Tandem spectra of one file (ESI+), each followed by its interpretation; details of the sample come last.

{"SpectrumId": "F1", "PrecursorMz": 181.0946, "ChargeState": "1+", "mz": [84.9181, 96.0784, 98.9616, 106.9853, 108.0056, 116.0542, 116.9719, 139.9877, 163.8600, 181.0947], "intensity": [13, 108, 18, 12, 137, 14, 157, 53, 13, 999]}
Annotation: C7H14N2NaO2+; most likely C7H14N2O2 as [M+Na]+. No structure assigned. A better scan would help confirm this. (p = 0.82). Observed at 703 s.

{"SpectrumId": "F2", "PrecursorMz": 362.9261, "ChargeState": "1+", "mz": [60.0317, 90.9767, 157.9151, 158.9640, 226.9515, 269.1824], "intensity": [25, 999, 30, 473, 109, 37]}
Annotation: Reads as salt cluster ion (C5H5O10Na6+). (p = 0.94). Observed at 701 s.

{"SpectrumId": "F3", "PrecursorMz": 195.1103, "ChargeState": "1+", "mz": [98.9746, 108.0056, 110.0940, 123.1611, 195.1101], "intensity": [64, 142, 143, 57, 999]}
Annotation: Fragments: 110.0940 C5H13NNa+, 108.0056 C3H3NNaO2+. C8H16N2NaO2+; most likely C8H16N2O2 as [M+Na]+. No structure assigned. (p = 0.72). Observed at 701 s.

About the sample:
Source given for the study: environmental samples
Instrument: Q Exactive
Preparation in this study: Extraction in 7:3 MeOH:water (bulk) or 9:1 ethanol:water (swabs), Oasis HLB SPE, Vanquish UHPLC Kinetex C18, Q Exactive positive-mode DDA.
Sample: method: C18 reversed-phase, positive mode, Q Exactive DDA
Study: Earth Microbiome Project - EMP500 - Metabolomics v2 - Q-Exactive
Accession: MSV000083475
